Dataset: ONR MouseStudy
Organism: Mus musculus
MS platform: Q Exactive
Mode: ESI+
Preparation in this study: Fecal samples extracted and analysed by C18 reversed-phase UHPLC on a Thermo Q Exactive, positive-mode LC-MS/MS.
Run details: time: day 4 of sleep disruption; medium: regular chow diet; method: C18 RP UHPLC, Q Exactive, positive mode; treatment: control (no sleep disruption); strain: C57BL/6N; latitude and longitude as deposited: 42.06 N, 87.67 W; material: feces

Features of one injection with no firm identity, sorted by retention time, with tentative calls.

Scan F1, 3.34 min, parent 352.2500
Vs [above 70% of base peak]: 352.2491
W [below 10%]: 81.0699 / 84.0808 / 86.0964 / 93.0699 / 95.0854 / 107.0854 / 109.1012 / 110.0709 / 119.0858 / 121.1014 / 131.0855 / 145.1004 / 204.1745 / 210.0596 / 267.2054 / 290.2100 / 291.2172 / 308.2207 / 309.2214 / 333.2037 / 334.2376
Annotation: Ion formula probably C20H34NO4+. Confidence 0.59.
Peak assignments: 352.2491 precursor | 334.2376 C20H32NO3+ loss of H2O | 308.2207 C18H30NO3+ loss of C2H4O | 291.2172 C18H29NO2+• | 290.2100 C18H28NO2+ loss of C2H6O2 | 204.1745 C14H22N+ | 145.1004 C11H13+ | 131.0855 C10H11+ | 121.1014 C9H13+ | 119.0858 C9H11+ | 109.1012 C8H13+ | 107.0854 C8H11+ | 95.0854 C7H11+ | 93.0699 C7H9+ | 86.0964 C5H12N+ | 84.0808 C5H10N+ | 81.0699 C6H9+

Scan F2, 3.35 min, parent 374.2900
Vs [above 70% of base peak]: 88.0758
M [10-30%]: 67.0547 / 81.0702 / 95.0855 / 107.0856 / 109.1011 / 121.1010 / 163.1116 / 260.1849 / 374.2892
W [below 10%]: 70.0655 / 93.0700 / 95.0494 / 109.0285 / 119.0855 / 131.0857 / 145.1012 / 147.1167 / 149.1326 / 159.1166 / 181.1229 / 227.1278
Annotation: Ion formula probably C20H40NO5+. A better scan would help confirm this. Confidence 0.68.
Peak assignments: 374.2892 precursor | 260.1849 C13H26NO4+ | 181.1229 C11H17O2+ | 163.1116 C11H15O+ | 159.1166 C12H15+ | 149.1326 C11H17+ | 147.1167 C11H15+ | 145.1012 C11H13+ | 131.0857 C10H11+ | 121.1010 C9H13+ | 119.0855 C9H11+ | 109.1011 C8H13+ | 109.0285 C6H5O2+ | 107.0856 C8H11+ | 95.0855 C7H11+ | 95.0494 C6H7O+ | 93.0700 C7H9+ | 88.0758 C4H10NO+ | 81.0702 C6H9+ | 70.0655 C4H8N+ | 67.0547 C5H7+

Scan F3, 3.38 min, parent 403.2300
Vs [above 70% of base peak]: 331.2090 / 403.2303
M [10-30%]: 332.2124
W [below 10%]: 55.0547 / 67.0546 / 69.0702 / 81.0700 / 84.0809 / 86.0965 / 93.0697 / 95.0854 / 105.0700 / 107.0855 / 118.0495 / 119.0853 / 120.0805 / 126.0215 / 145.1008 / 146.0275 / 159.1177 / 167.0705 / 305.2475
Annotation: C18H36NaO8+; most likely C18H36O8 as [M+Na]+. No structure assigned. A better scan would help confirm this. Confidence 0.90.
Peak assignments: 403.2303 precursor | 331.2090 C15H32NaO6+ loss of C3H4O2 | 105.0700 C8H9+ | 95.0854 C7H11+ | 81.0700 C6H9+ | 67.0546 C5H7+
Chance of each structure for C18H36O8 [M+Na]+: 27% CCC(C)COCCOCCOCCOCCOCCOCCC(=O)O | 24% CCCCCOCCOCCOCCOCCOCCOCCC(=O)O | 49% none of these

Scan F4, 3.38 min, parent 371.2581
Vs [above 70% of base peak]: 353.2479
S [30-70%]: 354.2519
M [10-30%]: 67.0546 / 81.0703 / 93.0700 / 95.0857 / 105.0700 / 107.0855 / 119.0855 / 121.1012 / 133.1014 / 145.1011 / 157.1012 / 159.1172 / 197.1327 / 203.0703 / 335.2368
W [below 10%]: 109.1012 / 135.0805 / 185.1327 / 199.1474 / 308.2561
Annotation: Neutral losses: H2O to 353.2479, 2 H2O to 335.2368. Low-mass fragments fit 159.1172 C12H15+, 157.1012 C12H13+, 145.1011 C11H13+, 133.1014 C10H13+, 121.1012 C9H13+, 119.0855 C9H11+, 109.1012 C8H13+, 107.0855 C8H11+, 105.0700 C8H9+, 95.0857 C7H11+, 93.0700 C7H9+, 81.0703 C6H9+, 67.0546 C5H7+.

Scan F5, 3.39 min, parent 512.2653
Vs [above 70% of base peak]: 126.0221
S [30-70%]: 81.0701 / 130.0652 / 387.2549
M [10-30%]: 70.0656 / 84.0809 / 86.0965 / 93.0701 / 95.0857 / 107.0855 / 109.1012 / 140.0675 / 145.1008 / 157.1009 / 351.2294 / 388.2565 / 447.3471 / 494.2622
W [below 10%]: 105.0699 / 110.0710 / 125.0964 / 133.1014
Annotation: C26H42NO7S+; most likely C26H41NO7S as [M+H]+. No structure assigned. Confidence 0.88.
Peak assignments: 351.2294 C24H31O2+ | 157.1009 C12H13+ | 145.1008 C11H13+ | 133.1014 C10H13+ | 130.0652 C9H8N+ | 126.0221 C2H8NO3S+ | 125.0964 C8H13O+ | 109.1012 C8H13+ | 107.0855 C8H11+ | 105.0699 C8H9+ | 95.0857 C7H11+ | 93.0701 C7H9+ | 86.0965 C5H12N+ | 84.0809 C5H10N+ | 81.0701 C6H9+ | 70.0656 C4H8N+

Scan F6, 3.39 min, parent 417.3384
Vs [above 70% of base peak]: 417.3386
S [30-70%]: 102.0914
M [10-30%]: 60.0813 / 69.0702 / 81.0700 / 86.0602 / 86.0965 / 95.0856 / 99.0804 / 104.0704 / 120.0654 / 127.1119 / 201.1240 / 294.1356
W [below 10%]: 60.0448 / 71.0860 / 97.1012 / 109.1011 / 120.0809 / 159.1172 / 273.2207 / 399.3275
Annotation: Ion formula probably C23H46NO5+. What was isolated is the M+1 isotope of that ion. Confidence 0.58.

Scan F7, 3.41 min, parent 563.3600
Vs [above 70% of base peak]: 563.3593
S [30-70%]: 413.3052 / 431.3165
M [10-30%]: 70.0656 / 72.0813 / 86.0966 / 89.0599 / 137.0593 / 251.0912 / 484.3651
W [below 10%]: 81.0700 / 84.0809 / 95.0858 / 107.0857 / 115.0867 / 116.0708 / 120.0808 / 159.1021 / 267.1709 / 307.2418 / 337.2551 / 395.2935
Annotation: Neutral losses: C5H8O4 to 431.3165. Low-mass fragments fit 120.0808 C8H10N+, 116.0708 C5H10NO2+, 115.0867 C5H11N2O+, 107.0857 C8H11+, 95.0858 C7H11+, 89.0599 C4H9O2+, 86.0966 C5H12N+, 84.0809 C5H10N+, 81.0700 C6H9+, 72.0813 C4H10N+, 70.0656 C4H8N+.

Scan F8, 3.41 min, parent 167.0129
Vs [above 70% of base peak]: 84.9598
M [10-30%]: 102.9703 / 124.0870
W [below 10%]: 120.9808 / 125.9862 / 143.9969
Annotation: Likely inorganic or metal-containing ion. Confidence 0.80.

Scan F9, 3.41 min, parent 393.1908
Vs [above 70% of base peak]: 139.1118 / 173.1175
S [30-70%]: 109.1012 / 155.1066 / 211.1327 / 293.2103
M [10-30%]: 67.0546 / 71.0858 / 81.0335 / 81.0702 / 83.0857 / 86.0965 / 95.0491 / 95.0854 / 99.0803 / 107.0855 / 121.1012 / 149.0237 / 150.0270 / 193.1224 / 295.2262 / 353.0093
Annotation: Low-mass fragments fit 121.1012 C9H13+, 109.1012 C8H13+, 107.0855 C8H11+, 95.0854 C7H11+, 86.0965 C5H12N+, 83.0857 C6H11+, 81.0702 C6H9+, 71.0858 C5H11+, 67.0546 C5H7+.

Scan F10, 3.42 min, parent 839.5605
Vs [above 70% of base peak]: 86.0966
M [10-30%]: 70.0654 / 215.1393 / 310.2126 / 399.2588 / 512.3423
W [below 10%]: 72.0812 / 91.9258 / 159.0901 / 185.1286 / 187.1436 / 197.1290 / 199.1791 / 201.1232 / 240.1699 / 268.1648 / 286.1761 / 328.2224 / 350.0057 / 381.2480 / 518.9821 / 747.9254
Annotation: Low-mass fragments fit 86.0966 C5H12N+, 72.0812 C4H10N+, 70.0654 C4H8N+.

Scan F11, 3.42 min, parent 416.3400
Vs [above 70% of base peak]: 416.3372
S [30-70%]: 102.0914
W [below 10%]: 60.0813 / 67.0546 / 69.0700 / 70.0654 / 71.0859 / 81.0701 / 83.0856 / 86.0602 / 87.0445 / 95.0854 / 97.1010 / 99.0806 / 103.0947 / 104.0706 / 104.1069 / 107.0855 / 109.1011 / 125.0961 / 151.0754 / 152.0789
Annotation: Ion formula probably C23H46NO5+. Confidence 0.85.
Peak assignments: 416.3372 precursor | 151.0754 C9H11O2+ | 125.0961 C8H13O+ | 109.1011 C8H13+ | 107.0855 C8H11+ | 104.1069 C5H14NO+ | 104.0706 C4H10NO2+ | 102.0914 C5H12NO+ | 99.0806 C6H11O+ | 97.1010 C7H13+ | 95.0854 C7H11+ | 87.0445 C4H7O2+ | 86.0602 C4H8NO+ | 83.0856 C6H11+ | 81.0701 C6H9+ | 71.0859 C5H11+ | 70.0654 C4H8N+ | 69.0700 C5H9+ | 67.0546 C5H7+ | 60.0813 C3H10N+

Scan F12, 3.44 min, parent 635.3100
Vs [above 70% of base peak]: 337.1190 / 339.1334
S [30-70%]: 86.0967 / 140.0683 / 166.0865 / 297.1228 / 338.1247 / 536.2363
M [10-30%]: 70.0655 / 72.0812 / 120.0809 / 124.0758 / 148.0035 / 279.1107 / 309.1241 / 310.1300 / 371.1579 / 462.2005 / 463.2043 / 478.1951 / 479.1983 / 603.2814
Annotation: C34H43N4O8+; most likely C34H42N4O8 as [M+H]+. No structure assigned. Class: Tetrapyrroles and derivatives. Confidence 0.88.
Peak assignments: 603.2814 C33H39N4O7+ loss of CH4O | 536.2363 C29H34N3O7+ loss of C5H9NO | 478.1951 C26H28N3O6+ | 463.2043 C23H31N2O8+ | 462.2005 C26H28N3O5+ | 339.1334 C19H19N2O4+ | 337.1190 C19H17N2O4+ | 310.1300 C15H20NO6+ | 309.1241 C18H17N2O3+ | 297.1228 C17H17N2O3+ | 166.0865 C9H12NO2+ | 140.0683 C5H8N4O+• | 124.0758 C7H10NO+ | 120.0809 C8H10N+ | 86.0967 C5H12N+ | 72.0812 C4H10N+ | 70.0655 C4H8N+
Chance of each structure for C34H42N4O8 [M+H]+: 12% CCC1=C(C)C(Cc2[nH]c(C3c4[nH]c(CC5NC(=O)C(C)=C5CCO)c(C)c4C(=O)C3C(=O)OC)c(CCC(=O)O)c2C)NC1=O (in silico) | 88% none of these

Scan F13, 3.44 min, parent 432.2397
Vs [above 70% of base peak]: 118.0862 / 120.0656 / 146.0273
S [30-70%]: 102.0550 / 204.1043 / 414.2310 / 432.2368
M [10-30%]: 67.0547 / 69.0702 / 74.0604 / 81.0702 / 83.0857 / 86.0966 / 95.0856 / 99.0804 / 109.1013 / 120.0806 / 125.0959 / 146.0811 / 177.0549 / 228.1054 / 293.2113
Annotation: Ion formula probably C21H38NO6S+. A better scan would help confirm this. Confidence 0.76.
Peak assignments: 432.2368 precursor | 414.2310 C21H36NO5S+ loss of H2O | 293.2113 C18H29O3+ | 228.1054 C11H18NO2S+ | 204.1043 C9H18NO2S+ | 177.0549 C10H9O3+ | 146.0811 C6H12NO3+ | 146.0273 C5H8NO2S+ | 125.0959 C8H13O+ | 120.0806 C8H10N+ | 120.0656 C4H10NO3+ | 118.0862 C5H12NO2+ | 109.1013 C8H13+ | 102.0550 C4H8NO2+ | 99.0804 C6H11O+ | 95.0856 C7H11+ | 86.0966 C5H12N+ | 83.0857 C6H11+ | 81.0702 C6H9+ | 74.0604 C3H8NO+ | 69.0702 C5H9+ | 67.0547 C5H7+

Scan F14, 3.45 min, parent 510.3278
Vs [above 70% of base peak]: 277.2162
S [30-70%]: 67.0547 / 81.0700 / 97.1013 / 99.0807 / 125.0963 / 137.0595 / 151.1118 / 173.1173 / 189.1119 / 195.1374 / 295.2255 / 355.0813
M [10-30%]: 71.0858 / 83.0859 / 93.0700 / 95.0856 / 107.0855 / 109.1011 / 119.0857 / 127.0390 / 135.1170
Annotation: C24H48NO10+; most likely C24H44O10 as [M+NH4]+. No structure assigned. Confidence 0.88.
Peak assignments: 277.2162 C18H29O2+ | 195.1374 C12H19O2+ | 189.1119 C9H17O4+ | 173.1173 C9H17O3+ | 151.1118 C10H15O+ | 137.0595 C8H9O2+ | 135.1170 C10H15+ | 127.0390 C6H7O3+ | 125.0963 C8H13O+ | 119.0857 C9H11+ | 109.1011 C8H13+ | 107.0855 C8H11+ | 99.0807 C6H11O+ | 97.1013 C7H13+ | 95.0856 C7H11+ | 93.0700 C7H9+ | 83.0859 C6H11+ | 81.0700 C6H9+ | 71.0858 C5H11+ | 67.0547 C5H7+

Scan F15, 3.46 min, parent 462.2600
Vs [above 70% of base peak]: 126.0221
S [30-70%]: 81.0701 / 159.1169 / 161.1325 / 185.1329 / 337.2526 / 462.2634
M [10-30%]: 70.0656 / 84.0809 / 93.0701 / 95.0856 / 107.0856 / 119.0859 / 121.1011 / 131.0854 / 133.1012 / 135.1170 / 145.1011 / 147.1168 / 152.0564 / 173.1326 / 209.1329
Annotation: Ranked ion formulas (unconfirmed): C22H41NO7P+ (100% of fragment height); C24H36N3O6+ (100% of fragment height). Low-mass fragments fit 173.1326 C13H17+, 161.1325 C12H17+, 159.1169 C12H15+, 147.1168 C11H15+, 145.1011 C11H13+, 135.1170 C10H15+, 133.1012 C10H13+, 131.0854 C10H11+, 121.1011 C9H13+, 119.0859 C9H11+, 107.0856 C8H11+, 95.0856 C7H11+, 93.0701 C7H9+, 84.0809 C5H10N+, 81.0701 C6H9+, 70.0656 C4H8N+.

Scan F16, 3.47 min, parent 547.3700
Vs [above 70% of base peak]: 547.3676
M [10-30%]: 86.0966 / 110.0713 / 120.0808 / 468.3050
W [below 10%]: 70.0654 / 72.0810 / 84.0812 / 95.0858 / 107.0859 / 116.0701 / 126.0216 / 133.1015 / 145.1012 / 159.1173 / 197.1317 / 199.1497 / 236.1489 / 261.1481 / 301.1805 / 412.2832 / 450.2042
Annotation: Low-mass fragments fit 159.1173 C12H15+, 145.1012 C11H13+, 133.1015 C10H13+, 120.0808 C8H10N+, 116.0701 C5H10NO2+, 107.0859 C8H11+, 95.0858 C7H11+, 86.0966 C5H12N+, 84.0812 C5H10N+, 72.0810 C4H10N+, 70.0654 C4H8N+.

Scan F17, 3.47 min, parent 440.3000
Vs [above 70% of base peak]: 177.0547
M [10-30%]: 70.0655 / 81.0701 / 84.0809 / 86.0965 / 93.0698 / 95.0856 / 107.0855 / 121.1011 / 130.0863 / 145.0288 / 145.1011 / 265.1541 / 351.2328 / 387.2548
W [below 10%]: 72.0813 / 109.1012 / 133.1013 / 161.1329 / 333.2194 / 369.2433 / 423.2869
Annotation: Ion formula probably C24H42NO6+. Confidence 0.74.
Peak assignments: 387.2548 C24H35O4+ loss of 2 H2O + NH3 | 369.2433 C24H33O3+ loss of H9NO3 | 351.2328 C24H31O2+ loss of H11NO4 | 177.0547 C10H9O3+ | 161.1329 C12H17+ | 145.1011 C11H13+ | 145.0288 C9H5O2+ | 133.1013 C10H13+ | 121.1011 C9H13+ | 109.1012 C8H13+ | 107.0855 C8H11+ | 95.0856 C7H11+ | 93.0698 C7H9+ | 81.0701 C6H9+

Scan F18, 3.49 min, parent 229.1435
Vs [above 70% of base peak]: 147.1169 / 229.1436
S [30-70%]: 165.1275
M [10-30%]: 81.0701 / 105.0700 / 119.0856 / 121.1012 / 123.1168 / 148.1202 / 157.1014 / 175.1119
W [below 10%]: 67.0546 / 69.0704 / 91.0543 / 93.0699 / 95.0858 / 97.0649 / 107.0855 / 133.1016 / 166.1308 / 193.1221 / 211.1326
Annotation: Likely the lipid FA 12:2;O2 (C12H20O4, [M+H]+). Confidence 0.77.
Peak assignments: 229.1436 precursor | 211.1326 C12H19O3+ loss of H2O | 193.1221 C12H17O2+ loss of 2 H2O | 175.1119 C12H15O+ loss of 3 H2O | 165.1275 C11H17O+ loss of CH2O2 + H2O | 157.1014 C12H13+ loss of H8O4 | 147.1169 C11H15+ loss of CH6O4 | 133.1016 C10H13+ loss of C2H8O4 | 123.1168 C9H15+ | 121.1012 C9H13+ | 119.0856 C9H11+ | 107.0855 C8H11+ | 105.0700 C8H9+ | 97.0649 C6H9O+ | 95.0858 C7H11+ | 93.0699 C7H9+ | 91.0543 C7H7+ | 81.0701 C6H9+ | 69.0704 C5H9+ | 67.0546 C5H7+

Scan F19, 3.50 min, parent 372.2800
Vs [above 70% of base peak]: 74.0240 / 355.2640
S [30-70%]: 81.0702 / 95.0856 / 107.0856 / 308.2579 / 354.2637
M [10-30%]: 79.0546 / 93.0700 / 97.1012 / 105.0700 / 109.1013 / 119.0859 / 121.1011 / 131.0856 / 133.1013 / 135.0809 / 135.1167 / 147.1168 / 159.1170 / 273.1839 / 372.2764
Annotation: Low-mass fragments fit 159.1170 C12H15+, 147.1168 C11H15+, 135.1167 C10H15+, 133.1013 C10H13+, 131.0856 C10H11+, 121.1011 C9H13+, 119.0859 C9H11+, 109.1013 C8H13+, 107.0856 C8H11+, 105.0700 C8H9+, 97.1012 C7H13+, 95.0856 C7H11+, 93.0700 C7H9+, 81.0702 C6H9+, 79.0546 C6H7+, 74.0240 C2H4NO2+.

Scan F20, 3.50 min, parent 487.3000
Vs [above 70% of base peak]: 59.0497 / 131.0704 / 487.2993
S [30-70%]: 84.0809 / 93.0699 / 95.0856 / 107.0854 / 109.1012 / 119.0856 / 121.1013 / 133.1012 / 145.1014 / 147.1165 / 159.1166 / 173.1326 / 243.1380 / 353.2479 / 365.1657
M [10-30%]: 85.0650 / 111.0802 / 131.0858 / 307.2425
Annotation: Low-mass fragments fit 173.1326 C13H17+, 159.1166 C12H15+, 147.1165 C11H15+, 145.1014 C11H13+, 133.1012 C10H13+, 131.0858 C10H11+, 121.1013 C9H13+, 119.0856 C9H11+, 109.1012 C8H13+, 107.0854 C8H11+, 95.0856 C7H11+, 93.0699 C7H9+, 84.0809 C5H10N+, 59.0497 C3H7O+.

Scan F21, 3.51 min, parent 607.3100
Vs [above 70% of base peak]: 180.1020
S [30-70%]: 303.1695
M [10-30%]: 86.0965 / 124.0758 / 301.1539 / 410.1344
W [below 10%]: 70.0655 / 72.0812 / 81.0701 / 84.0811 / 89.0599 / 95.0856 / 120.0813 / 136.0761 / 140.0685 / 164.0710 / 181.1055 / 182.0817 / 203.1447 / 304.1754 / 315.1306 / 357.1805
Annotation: C33H43N4O7+; most likely C33H42N4O7 as [M+H]+. No structure assigned. Class: Tetrapyrroles and derivatives. Confidence 0.86.
Peak assignments: 410.1344 C21H20N3O6+ | 303.1695 C17H23N2O3+ | 301.1539 C17H21N2O3+ | 180.1020 C10H14NO2+ | 124.0758 C7H10NO+ | 120.0813 C8H10N+ | 86.0965 C5H12N+ | 70.0655 C4H8N+

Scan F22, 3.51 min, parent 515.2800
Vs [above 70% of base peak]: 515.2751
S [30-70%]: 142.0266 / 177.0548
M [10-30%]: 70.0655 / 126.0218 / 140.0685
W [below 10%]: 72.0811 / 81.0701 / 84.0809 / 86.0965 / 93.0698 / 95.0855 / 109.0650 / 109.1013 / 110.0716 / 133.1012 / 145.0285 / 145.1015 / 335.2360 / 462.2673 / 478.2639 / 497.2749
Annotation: Low-mass fragments fit 145.1015 C11H13+, 133.1012 C10H13+, 109.1013 C8H13+, 95.0855 C7H11+, 93.0698 C7H9+, 86.0965 C5H12N+, 84.0809 C5H10N+, 81.0701 C6H9+, 72.0811 C4H10N+, 70.0655 C4H8N+.
